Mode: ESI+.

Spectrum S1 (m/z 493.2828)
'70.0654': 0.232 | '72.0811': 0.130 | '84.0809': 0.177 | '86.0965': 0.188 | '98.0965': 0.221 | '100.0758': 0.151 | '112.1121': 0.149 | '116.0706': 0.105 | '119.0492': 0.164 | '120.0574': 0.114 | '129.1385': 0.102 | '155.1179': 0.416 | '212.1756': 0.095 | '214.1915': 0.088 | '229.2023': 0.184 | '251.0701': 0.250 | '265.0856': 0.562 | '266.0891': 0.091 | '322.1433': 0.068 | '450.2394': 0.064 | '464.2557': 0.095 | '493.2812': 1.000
Tentatively O=C1C2c3cc(ccc3OC2c2ccc(O)cc2)C2CC(O)=NCCCN1CCCCNCCCN2 or a related isomer (C28H36N4O4, [M+H]+). Estimated probability 0.51. Observed at 127 s.
Assigned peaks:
m/z 70.0654 C4H8N+
m/z 72.0811 C4H10N+
m/z 84.0809 C5H10N+
m/z 86.0965 C5H12N+
m/z 98.0965 C6H12N+
m/z 100.0758 C5H10NO+
m/z 112.1121 C7H14N+
m/z 116.0706 C5H10NO2+
m/z 119.0492 C8H7O+
m/z 120.0574 C8H8O+•
m/z 129.1385 C7H17N2+
m/z 155.1179 C8H15N2O+
m/z 212.1756 C11H22N3O+
m/z 214.1915 C11H24N3O+
m/z 229.2023 C11H25N4O+
m/z 251.0701 C16H11O3+
m/z 265.0856 C17H13O3+
m/z 322.1433 C20H20NO3+ (loss of C8H17N3O)
m/z 450.2394 C26H32N3O4+ (loss of C2H5N)
m/z 464.2557 C27H34N3O4+ (loss of CH3N)
m/z 493.2812 C28H37N4O4+ (precursor)
Ranked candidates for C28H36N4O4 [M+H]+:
O=C1C2c3cc(ccc3OC2c2ccc(O)cc2)C2CC(O)=NCCCN1CCCCNCCCN2 0.35
O=C1CC2NCCCNCCCCN(CCCN1)C(=O)C=Cc1ccc(O)c(c1)Oc1ccc2cc1 0.12
O=C1CC2NCCCNCCCCN(CCCN1)C(=O)C1c3c(cccc32)OC1c1ccc(O)cc1 0.11
O=C1CC2NCCCCNCCCN(CCCN1)C(=O)C1c3cc2ccc3OC1c1ccc(O)cc1 0.06
not listed 0.36

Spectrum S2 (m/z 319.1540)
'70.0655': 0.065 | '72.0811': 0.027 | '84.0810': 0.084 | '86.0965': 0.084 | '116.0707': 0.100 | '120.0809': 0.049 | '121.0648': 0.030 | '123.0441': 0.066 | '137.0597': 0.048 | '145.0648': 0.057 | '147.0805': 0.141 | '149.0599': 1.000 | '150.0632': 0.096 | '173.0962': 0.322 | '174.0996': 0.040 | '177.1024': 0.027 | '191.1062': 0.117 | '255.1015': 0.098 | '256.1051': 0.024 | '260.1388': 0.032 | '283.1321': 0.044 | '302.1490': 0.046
Ion formula probably C18H23O5+. Estimated probability 0.70. Observed at 127 s.
Assigned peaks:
m/z 123.0441 C7H7O2+ (loss of C11H16O3)
m/z 137.0597 C8H9O2+ (loss of C10H14O3)
m/z 145.0648 C10H9O+ (loss of C8H14O4)
m/z 147.0805 C10H11O+ (loss of C8H12O4)
m/z 149.0599 C9H9O2+ (loss of C9H14O3)
m/z 173.0962 C12H13O+ (loss of C6H10O4)
m/z 191.1062 C12H15O2+ (loss of C6H8O3)
m/z 255.1015 C16H15O3+ (loss of C2H8O2)
m/z 283.1321 C18H19O3+ (loss of 2 H2O)

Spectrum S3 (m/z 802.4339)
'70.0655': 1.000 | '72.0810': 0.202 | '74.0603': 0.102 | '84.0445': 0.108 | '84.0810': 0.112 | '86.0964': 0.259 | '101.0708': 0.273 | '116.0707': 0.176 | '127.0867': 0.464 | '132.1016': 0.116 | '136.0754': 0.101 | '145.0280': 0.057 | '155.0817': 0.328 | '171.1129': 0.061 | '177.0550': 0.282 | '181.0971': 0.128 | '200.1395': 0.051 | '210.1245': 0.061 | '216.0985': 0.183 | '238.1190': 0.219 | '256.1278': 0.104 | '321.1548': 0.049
Low-mass fragments fit 116.0707 C5H10NO2+, 101.0708 C4H9N2O+, 86.0964 C5H12N+, 84.0810 C5H10N+, 84.0445 C4H6NO+, 74.0603 C3H8NO+, 72.0810 C4H10N+, 70.0655 C4H8N+. Commonly read as 86.0964 (leucine or isoleucine immonium), 70.0655 (proline immonium), though other structures fit. No confident formula. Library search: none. Observed at 127 s.

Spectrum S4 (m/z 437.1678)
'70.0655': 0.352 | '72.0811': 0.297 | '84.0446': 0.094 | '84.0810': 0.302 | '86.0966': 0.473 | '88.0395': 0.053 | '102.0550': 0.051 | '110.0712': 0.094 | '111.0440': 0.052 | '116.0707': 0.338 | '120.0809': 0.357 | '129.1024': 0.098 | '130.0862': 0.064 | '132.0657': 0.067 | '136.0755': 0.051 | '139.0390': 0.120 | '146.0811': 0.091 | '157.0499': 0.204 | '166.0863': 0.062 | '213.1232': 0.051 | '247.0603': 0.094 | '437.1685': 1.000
C22H26N2NaO6+; most likely C22H26N2O6 as [M+Na]+. No structure assigned. This ion alone may not settle the call. Estimated probability 0.75. Observed at 127 s.
Assigned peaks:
m/z 70.0655 C4H8N+
m/z 72.0811 C4H10N+
m/z 84.0446 C4H6NO+
m/z 84.0810 C5H10N+
m/z 86.0966 C5H12N+
m/z 88.0395 C3H6NO2+
m/z 102.0550 C4H8NO2+
m/z 111.0440 C6H7O2+
m/z 116.0707 C5H10NO2+
m/z 120.0809 C8H10N+
m/z 129.1024 C6H13N2O+
m/z 130.0862 C6H12NO2+
m/z 132.0657 C5H10NO3+
m/z 136.0755 C8H10NO+
m/z 139.0390 C7H7O3+
m/z 146.0811 C6H12NO3+
m/z 157.0499 C7H9O4+
m/z 166.0863 C9H12NO2+
m/z 213.1232 C10H17N2O3+
m/z 247.0603 C13H11O5+ (loss of C9H15N2NaO)
m/z 437.1685 C22H26N2NaO6+ (precursor)

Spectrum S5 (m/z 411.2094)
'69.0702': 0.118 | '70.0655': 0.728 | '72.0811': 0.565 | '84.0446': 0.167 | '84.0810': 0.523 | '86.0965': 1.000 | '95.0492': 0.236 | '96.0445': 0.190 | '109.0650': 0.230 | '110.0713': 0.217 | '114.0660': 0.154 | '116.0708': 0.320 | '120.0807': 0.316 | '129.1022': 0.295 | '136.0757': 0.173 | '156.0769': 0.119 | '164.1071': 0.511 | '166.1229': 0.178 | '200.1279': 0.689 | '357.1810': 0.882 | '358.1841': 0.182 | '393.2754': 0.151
Low-mass fragments fit 120.0807 C8H10N+, 116.0708 C5H10NO2+, 86.0965 C5H12N+, 84.0810 C5H10N+, 84.0446 C4H6NO+, 72.0811 C4H10N+, 70.0655 C4H8N+, 69.0702 C5H9+. Commonly read as 120.0807 (phenylalanine immonium), 84.0810 (lysine or pipecolate immonium), 84.0446 (glutamate or glutamine fragment), though other structures fit. Ranked ion formulas (unconfirmed): C20H31N2O7+ 0.13; C18H32N2NaO7+ 0.13. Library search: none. Observed at 127 s.

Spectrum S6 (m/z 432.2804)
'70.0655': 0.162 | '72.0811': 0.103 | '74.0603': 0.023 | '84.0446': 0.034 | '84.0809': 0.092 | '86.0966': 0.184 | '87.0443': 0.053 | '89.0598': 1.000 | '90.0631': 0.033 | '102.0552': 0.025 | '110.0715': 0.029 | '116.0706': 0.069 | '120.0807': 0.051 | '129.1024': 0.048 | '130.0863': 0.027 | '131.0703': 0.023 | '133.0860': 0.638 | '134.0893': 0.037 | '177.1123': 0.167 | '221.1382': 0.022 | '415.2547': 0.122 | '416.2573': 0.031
[M+NH4]+ of C18H38O10, probably Nonaethylene glycol, OCCOCCOCCOCCOCCOCCOCCOCCOCCO. Likely class: Organooxygen compounds. Estimated probability 0.83. Observed at 128 s.
Assigned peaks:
m/z 87.0443 C4H7O2+
m/z 89.0598 C4H9O2+ from *CCOCCO
m/z 177.1123 C8H17O4+ from *CCOCCOCCOCCO
m/z 415.2547 C18H39O10+ (loss of NH3)
Ranked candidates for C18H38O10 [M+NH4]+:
Nonaethylene glycol, OCCOCCOCCOCCOCCOCCOCCOCCOCCO 0.83
not listed 0.17

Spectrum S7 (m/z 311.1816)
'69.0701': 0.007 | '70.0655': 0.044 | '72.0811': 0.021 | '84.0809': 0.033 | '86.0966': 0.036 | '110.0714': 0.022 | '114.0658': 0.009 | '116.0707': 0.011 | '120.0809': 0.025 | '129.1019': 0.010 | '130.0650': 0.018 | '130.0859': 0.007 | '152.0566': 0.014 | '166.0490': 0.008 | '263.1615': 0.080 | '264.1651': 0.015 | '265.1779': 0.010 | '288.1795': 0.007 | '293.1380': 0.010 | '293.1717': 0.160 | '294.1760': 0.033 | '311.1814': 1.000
Neutral losses: H2O to 293.1717. Low-mass fragments fit 116.0707 C5H10NO2+, 86.0966 C5H12N+, 84.0809 C5H10N+, 72.0811 C4H10N+, 70.0655 C4H8N+. Commonly read as 86.0966 (leucine or isoleucine immonium), 84.0809 (lysine or pipecolate immonium), 70.0655 (proline immonium), though other structures fit. Ranked ion formulas (unconfirmed): C12H27N2O7+ 0.32. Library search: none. Observed at 128 s.

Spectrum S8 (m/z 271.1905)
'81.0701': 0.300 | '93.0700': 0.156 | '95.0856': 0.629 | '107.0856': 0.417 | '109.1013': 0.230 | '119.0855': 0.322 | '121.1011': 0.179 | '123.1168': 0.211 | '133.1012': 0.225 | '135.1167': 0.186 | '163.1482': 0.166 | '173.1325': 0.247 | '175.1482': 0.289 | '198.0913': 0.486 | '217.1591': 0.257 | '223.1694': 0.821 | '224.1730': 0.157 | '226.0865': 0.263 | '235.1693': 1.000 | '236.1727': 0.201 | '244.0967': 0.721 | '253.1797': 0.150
Neutral losses: H2O to 253.1797, 2 H2O to 235.1693, 3 H2O to 217.1591. Low-mass fragments fit 163.1482 C12H19+, 135.1167 C10H15+, 123.1168 C9H15+, 109.1013 C8H13+, 107.0856 C8H11+, 95.0856 C7H11+, 93.0700 C7H9+, 81.0701 C6H9+. No confident formula. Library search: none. Observed at 129 s.

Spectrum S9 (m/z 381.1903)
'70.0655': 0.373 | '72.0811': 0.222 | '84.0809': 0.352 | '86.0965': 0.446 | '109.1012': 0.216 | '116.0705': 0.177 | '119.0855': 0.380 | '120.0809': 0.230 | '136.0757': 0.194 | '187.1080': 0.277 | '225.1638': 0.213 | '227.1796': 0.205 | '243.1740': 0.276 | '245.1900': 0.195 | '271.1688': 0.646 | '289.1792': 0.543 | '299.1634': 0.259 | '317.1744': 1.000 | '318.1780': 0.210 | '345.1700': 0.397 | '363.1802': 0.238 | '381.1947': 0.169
Neutral losses: H2O to 363.1802, 2 H2O to 345.1700, CH2O2 + H2O to 317.1744. Low-mass fragments fit 120.0809 C8H10N+, 119.0855 C9H11+, 116.0705 C5H10NO2+, 109.1012 C8H13+, 86.0965 C5H12N+, 84.0809 C5H10N+, 72.0811 C4H10N+, 70.0655 C4H8N+. Commonly read as 120.0809 (phenylalanine immonium), 86.0965 (leucine or isoleucine immonium), 84.0809 (lysine or pipecolate immonium), though other structures fit. No confident formula. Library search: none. Observed at 129 s.

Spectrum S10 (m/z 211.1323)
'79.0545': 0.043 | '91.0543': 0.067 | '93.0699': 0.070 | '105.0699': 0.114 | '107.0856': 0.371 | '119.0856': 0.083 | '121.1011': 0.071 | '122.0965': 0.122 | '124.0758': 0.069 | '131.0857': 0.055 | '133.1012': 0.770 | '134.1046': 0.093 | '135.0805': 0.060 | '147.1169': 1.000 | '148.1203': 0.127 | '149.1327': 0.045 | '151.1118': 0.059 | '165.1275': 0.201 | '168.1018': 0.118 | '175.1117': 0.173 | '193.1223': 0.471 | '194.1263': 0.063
Tentatively the lipid FA 12:3;O (C12H18O3, [M+H]+). Estimated probability 0.52. Observed at 129 s.
Assigned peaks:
m/z 79.0545 C6H7+ (loss of C6H12O3)
m/z 91.0543 C7H7+ (loss of C5H12O3)
m/z 93.0699 C7H9+ (loss of C5H10O3)
m/z 105.0699 C8H9+ (loss of C4H10O3)
m/z 107.0856 C8H11+ (loss of C4H8O3)
m/z 119.0856 C9H11+ (loss of C3H8O3)
m/z 131.0857 C10H11+ (loss of C2H8O3)
m/z 135.0805 C9H11O+ (loss of C3H8O2)
m/z 147.1169 C11H15+ (loss of CH2O2 + H2O)
m/z 149.1327 C11H17+ (loss of CH2O3)
m/z 151.1118 C10H15O+ (loss of C2H4O2)
m/z 165.1275 C11H17O+ (loss of CH2O2)
m/z 175.1117 C12H15O+ (loss of 2 H2O)
m/z 193.1223 C12H17O2+ (loss of H2O)

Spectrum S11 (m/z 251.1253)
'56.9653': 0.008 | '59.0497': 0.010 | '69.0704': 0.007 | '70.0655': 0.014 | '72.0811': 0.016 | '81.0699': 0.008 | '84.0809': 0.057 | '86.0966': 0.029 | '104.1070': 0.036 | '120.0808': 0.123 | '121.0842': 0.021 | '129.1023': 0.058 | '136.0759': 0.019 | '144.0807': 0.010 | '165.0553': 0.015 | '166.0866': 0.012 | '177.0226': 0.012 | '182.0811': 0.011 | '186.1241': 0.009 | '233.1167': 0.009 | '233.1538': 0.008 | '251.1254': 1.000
Low-mass fragments fit 144.0807 C10H10N+, 120.0808 C8H10N+, 104.1070 C5H14NO+, 86.0966 C5H12N+, 84.0809 C5H10N+, 81.0699 C6H9+, 72.0811 C4H10N+, 70.0655 C4H8N+, 69.0704 C5H9+, 59.0497 C3H7O+. Commonly read as 120.0808 (phenylalanine immonium), 104.1070 (choline), 86.0966 (leucine or isoleucine immonium), though other structures fit. No confident formula. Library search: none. Observed at 130 s.

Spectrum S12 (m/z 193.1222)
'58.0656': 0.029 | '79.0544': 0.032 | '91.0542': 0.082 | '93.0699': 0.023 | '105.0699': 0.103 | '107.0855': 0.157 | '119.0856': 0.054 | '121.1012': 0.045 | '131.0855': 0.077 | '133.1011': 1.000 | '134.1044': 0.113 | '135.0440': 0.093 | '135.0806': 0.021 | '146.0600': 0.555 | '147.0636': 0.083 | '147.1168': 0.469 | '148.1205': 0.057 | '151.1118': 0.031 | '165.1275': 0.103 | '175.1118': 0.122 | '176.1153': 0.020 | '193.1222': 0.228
[M+H-H2O]+ of C12H18O3, probably Jasmonic acid, CCC=CCC1C(=O)CCC1CC(=O)O. Estimated probability 0.73. Observed at 130 s.
Assigned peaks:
m/z 91.0542 C7H7+ (loss of C5H10O2)
m/z 105.0699 C8H9+ (loss of C4H8O2)
m/z 107.0855 C8H11+ (loss of C4H6O2)
m/z 119.0856 C9H11+ (loss of C3H6O2)
m/z 131.0855 C10H11+ (loss of C2H6O2)
m/z 135.0440 C8H7O2+ (loss of C4H10)
m/z 147.1168 C11H15+ (loss of CH2O2)
m/z 165.1275 C11H17O+ (loss of CO)
m/z 175.1118 C12H15O+ (loss of H2O)
m/z 193.1222 C12H17O2+ (precursor)
Ranked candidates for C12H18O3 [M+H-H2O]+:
Jasmonic acid, CCC=CCC1C(=O)CCC1CC(=O)O 0.73
not listed 0.27

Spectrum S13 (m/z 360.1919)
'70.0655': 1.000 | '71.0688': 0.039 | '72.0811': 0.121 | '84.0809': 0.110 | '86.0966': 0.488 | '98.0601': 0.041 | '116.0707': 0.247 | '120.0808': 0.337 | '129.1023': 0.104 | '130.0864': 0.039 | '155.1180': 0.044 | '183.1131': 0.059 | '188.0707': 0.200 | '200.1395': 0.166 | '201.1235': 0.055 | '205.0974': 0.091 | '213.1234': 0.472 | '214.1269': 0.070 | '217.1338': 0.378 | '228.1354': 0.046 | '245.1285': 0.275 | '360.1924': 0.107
Tentatively Phe-Pro-Pro, NC(Cc1ccccc1)C(=O)N1CCCC1C(=O)N1CCCC1C(=O)O or a related isomer (C19H25N3O4, [M+H]+). Likely class: Polypeptides. Estimated probability 0.69. Observed at 131 s.
Assigned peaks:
m/z 70.0655 C4H8N+
m/z 72.0811 C4H10N+
m/z 84.0809 C5H10N+
m/z 86.0966 C5H12N+
m/z 98.0601 C5H8NO+
m/z 116.0707 C5H10NO2+
m/z 120.0808 C8H10N+
m/z 129.1023 C6H13N2O+
m/z 155.1180 C8H15N2O+
m/z 183.1131 C9H15N2O2+ (loss of C10H11NO2)
m/z 188.0707 C11H10NO2+ (loss of C8H16N2O2)
m/z 200.1395 C9H18N3O2+ (loss of C10H8O2)
m/z 201.1235 C9H17N2O3+ (loss of C10H9NO)
m/z 205.0974 C11H13N2O2+ (loss of C8H13NO2)
m/z 213.1234 C10H17N2O3+ (loss of C9H9NO)
m/z 217.1338 C13H17N2O+ (loss of C6H9NO3)
m/z 245.1285 C14H17N2O2+ (loss of C5H9NO2)
m/z 360.1924 C19H26N3O4+ (precursor)
Ranked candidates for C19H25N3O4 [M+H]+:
Phe-Pro-Pro, NC(Cc1ccccc1)C(=O)N1CCCC1C(=O)N1CCCC1C(=O)O 0.69
not listed 0.31

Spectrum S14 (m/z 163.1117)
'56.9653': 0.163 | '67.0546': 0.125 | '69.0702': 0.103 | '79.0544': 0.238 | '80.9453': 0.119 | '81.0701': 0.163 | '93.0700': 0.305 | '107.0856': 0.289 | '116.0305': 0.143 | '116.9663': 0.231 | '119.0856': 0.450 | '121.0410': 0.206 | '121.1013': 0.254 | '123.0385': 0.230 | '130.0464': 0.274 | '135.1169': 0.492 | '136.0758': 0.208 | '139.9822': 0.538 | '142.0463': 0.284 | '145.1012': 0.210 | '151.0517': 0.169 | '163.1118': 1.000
Composition C11H15O+; not identified further. Observed at 132 s.

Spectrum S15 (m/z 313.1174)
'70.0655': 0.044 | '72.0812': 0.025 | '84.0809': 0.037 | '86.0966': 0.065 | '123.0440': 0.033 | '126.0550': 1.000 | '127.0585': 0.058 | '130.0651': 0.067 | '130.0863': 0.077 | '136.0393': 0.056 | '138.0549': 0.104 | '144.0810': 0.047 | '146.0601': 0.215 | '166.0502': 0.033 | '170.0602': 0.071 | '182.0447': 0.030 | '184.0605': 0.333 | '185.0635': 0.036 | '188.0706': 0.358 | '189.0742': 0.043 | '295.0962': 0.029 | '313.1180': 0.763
Tentatively Calipyridone C, Cc1cc(O)cc(=O)n1C(Cc1c[nH]c2ccccc12)C(=O)O (C17H16N2O4, [M+H]+). Estimated probability 0.51. Observed at 134 s.
Assigned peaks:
m/z 70.0655 C4H8N+
m/z 126.0550 C6H8NO2+ (loss of C11H9NO2)
m/z 130.0651 C9H8N+ (loss of C8H9NO4)
m/z 136.0393 C7H6NO2+ (loss of C10H11NO2)
m/z 138.0549 C7H8NO2+ (loss of C10H9NO2)
m/z 144.0810 C10H10N+ (loss of C7H7NO4)
m/z 146.0601 C9H8NO+ (loss of C8H9NO3)
m/z 170.0602 C11H8NO+ (loss of C6H9NO3)
m/z 184.0605 C8H10NO4+ (loss of C9H7N)
m/z 188.0706 C11H10NO2+ (loss of C6H7NO2)
m/z 313.1180 C17H17N2O4+ (precursor)
Ranked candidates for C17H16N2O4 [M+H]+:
Calipyridone C, Cc1cc(O)cc(=O)n1C(Cc1c[nH]c2ccccc12)C(=O)O 0.51
2-(2,6-dihydroxyanilino)-3-(1H-indol-3-yl)propanoic acid, O=C(O)C(Cc1c[nH]c2ccccc12)Nc1c(O)cccc1O 0.03
not listed 0.46

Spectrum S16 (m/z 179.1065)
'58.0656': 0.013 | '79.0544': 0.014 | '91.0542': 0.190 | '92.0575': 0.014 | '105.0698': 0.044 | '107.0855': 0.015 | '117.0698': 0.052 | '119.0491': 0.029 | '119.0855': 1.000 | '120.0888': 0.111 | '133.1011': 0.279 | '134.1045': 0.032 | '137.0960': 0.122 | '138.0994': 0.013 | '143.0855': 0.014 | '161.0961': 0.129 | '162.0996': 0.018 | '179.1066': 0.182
C11H15O2+; most likely C11H14O2 as [M+H]+. No structure assigned. Estimated probability 0.79. Observed at 135 s.
Assigned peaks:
m/z 91.0542 C7H7+ (loss of C4H8O2)
m/z 105.0698 C8H9+ (loss of C3H6O2)
m/z 117.0698 C9H9+ (loss of C2H6O2)
m/z 119.0855 C9H11+ (loss of C2H4O2)
m/z 137.0960 C9H13O+ (loss of C2H2O)
m/z 161.0961 C11H13O+ (loss of H2O)
m/z 179.1066 C11H15O2+ (precursor)

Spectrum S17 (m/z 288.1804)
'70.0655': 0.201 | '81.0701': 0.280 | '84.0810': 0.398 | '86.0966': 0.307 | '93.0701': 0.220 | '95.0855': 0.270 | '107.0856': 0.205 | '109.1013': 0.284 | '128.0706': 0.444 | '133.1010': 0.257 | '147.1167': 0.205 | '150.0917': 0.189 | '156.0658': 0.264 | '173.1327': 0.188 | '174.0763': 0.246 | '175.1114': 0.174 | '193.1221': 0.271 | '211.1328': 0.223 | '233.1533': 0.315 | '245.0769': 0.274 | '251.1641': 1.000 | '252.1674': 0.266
Ion formula probably C14H26NO5+. Estimated probability 0.78. Observed at 136 s.
Assigned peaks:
m/z 81.0701 C6H9+
m/z 93.0701 C7H9+ (loss of C7H17NO5)
m/z 95.0855 C7H11+ (loss of C7H15NO5)
m/z 107.0856 C8H11+ (loss of C6H15NO5)
m/z 109.1013 C8H13+ (loss of C6H13NO5)
m/z 147.1167 C11H15+ (loss of C3H11NO5)
m/z 150.0917 C9H12NO+ (loss of C5H14O4)
m/z 156.0658 C7H10NO3+ (loss of C7H16O2)
m/z 173.1327 C13H17+ (loss of CH9NO5)
m/z 174.0763 C7H12NO4+ (loss of C7H14O)
m/z 175.1114 C12H15O+ (loss of C2H11NO4)
m/z 193.1221 C12H17O2+ (loss of C2H9NO3)
m/z 211.1328 C12H19O3+ (loss of C2H7NO2)

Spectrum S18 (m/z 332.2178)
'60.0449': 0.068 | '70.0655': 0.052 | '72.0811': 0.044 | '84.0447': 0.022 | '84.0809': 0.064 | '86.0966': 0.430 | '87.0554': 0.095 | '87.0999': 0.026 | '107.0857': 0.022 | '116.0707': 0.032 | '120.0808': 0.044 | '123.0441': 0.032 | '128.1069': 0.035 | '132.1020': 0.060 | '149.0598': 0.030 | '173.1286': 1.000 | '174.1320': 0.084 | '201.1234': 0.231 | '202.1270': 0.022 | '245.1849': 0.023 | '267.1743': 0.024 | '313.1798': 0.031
Tentatively Ser-Ile-Leu, CCC(C)C(NC(=O)C(N)CO)C(=O)NC(CC(C)C)C(=O)O or a related isomer (C15H29N3O5, [M+H]+). Likely class: Carboxylic acids and derivatives. Estimated probability 0.51. Observed at 136 s.
Assigned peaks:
m/z 60.0449 C2H6NO+
m/z 70.0655 C4H8N+
m/z 72.0811 C4H10N+
m/z 84.0809 C5H10N+
m/z 86.0966 C5H12N+
m/z 87.0554 C3H7N2O+
m/z 120.0808 C8H10N+
m/z 132.1020 C6H14NO2+
m/z 173.1286 C8H17N2O2+ (loss of C7H13NO3)
m/z 201.1234 C9H17N2O3+ (loss of C6H13NO2)

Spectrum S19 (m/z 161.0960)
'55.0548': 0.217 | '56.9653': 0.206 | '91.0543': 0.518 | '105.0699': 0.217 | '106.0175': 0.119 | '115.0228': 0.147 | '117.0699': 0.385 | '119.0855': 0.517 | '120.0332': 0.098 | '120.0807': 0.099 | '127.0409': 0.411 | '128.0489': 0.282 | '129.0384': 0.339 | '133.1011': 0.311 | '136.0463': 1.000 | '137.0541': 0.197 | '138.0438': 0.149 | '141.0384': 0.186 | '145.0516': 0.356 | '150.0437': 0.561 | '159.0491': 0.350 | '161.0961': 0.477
Ion formula probably C11H13O+. Some main peaks are unassigned, so the spectrum may be mixed. Observed at 136 s.

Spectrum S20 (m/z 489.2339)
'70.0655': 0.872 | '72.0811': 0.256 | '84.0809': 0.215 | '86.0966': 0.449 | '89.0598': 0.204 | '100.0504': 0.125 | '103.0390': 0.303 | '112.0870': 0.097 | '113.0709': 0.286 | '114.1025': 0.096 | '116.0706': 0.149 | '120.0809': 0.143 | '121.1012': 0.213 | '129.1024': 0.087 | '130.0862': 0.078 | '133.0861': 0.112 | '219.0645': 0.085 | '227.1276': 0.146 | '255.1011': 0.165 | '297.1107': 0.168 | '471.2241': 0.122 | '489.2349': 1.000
Neutral losses: H2O to 471.2241. Low-mass fragments fit 120.0809 C8H10N+, 116.0706 C5H10NO2+, 113.0709 C5H9N2O+, 103.0390 C4H7O3+, 89.0598 C4H9O2+, 86.0966 C5H12N+, 84.0809 C5H10N+, 72.0811 C4H10N+, 70.0655 C4H8N+. Commonly read as 120.0809 (phenylalanine immonium), 89.0598 (polyethylene glycol unit), 86.0966 (leucine or isoleucine immonium), though other structures fit. Ranked ion formulas (unconfirmed): C24H33N4O7+ 0.20. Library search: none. Observed at 137 s.

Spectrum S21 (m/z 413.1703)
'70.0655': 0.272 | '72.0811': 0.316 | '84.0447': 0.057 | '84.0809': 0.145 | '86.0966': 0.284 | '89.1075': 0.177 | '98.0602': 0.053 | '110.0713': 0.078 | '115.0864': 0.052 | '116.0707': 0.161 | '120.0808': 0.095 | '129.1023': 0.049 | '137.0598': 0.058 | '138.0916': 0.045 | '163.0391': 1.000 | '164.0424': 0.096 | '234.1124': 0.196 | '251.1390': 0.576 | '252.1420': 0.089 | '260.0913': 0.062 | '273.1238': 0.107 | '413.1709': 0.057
Tentatively Dicaffeoylputrescine, O=C(C=Cc1ccc(O)c(O)c1)NCCCCNC(=O)C=Cc1ccc(O)c(O)c1 (C22H24N2O6, [M+H]+). Likely class: Cinnamic acids and derivatives. Estimated probability 0.56. Observed at 137 s.
Assigned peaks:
m/z 70.0655 C4H8N+
m/z 72.0811 C4H10N+
m/z 84.0447 C4H6NO+
m/z 84.0809 C5H10N+
m/z 86.0966 C5H12N+
m/z 89.1075 C4H13N2+
m/z 98.0602 C5H8NO+
m/z 115.0864 C5H11N2O+
m/z 116.0707 C5H10NO2+
m/z 120.0808 C8H10N+
m/z 129.1023 C6H13N2O+
m/z 137.0598 C8H9O2+
m/z 138.0916 C8H12NO+
m/z 163.0391 C9H7O3+
m/z 234.1124 C13H16NO3+ (loss of C9H9NO3)
m/z 251.1390 C13H19N2O3+ (loss of C9H6O3)
m/z 260.0913 C14H14NO4+ (loss of C8H11NO2)
m/z 273.1238 C15H17N2O3+ (loss of C7H8O3)
m/z 413.1709 C22H25N2O6+ (precursor)
Ranked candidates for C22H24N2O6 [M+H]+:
Dicaffeoylputrescine, O=C(C=Cc1ccc(O)c(O)c1)NCCCCNC(=O)C=Cc1ccc(O)c(O)c1 0.56
NCCCCN(C(=O)C=Cc1ccc(O)c(O)c1)C(=O)C=Cc1ccc(O)c(O)c1 0.05
not listed 0.39

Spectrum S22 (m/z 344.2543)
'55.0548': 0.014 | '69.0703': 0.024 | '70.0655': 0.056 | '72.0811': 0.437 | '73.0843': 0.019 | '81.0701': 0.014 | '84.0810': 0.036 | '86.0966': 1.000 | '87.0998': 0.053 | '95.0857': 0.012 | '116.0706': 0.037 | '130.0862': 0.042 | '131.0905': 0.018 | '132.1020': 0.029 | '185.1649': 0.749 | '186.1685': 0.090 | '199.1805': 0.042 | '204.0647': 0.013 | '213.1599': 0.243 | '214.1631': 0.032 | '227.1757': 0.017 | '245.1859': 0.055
Tentatively Val-Leu-Ile, CCC(C)C(NC(=O)C(CC(C)C)NC(=O)C(N)C(C)C)C(=O)O or a related isomer (C17H33N3O4, [M+H]+). Likely class: Polypeptides. Estimated probability 0.52. Observed at 137 s.
Assigned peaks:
m/z 70.0655 C4H8N+
m/z 72.0811 C4H10N+
m/z 86.0966 C5H12N+
m/z 130.0862 C6H12NO2+
m/z 185.1649 C10H21N2O+ (loss of C7H13NO3)
m/z 199.1805 C11H23N2O+ (loss of C6H11NO3)
m/z 213.1599 C11H21N2O2+ (loss of C6H13NO2)
m/z 245.1859 C12H25N2O3+ (loss of C5H9NO)
Ranked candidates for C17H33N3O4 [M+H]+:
Val-Ile-Ile, CCC(C)C(NC(=O)C(NC(=O)C(N)C(C)C)C(C)CC)C(=O)O 0.06
Val-Ile-Leu, CCC(C)C(NC(=O)C(N)C(C)C)C(=O)NC(CC(C)C)C(=O)O 0.04
Val-Leu-Ile, CCC(C)C(NC(=O)C(CC(C)C)NC(=O)C(N)C(C)C)C(=O)O 0.03
not listed 0.87

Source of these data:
Organism: Mus musculus
Mass spectrometer: Q Exactive
Preparation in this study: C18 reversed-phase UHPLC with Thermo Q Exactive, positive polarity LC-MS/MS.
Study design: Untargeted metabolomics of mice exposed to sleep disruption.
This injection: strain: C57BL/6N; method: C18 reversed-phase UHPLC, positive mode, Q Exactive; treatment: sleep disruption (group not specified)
Title: ONR MouseStudy
Keywords: Sleep disruption
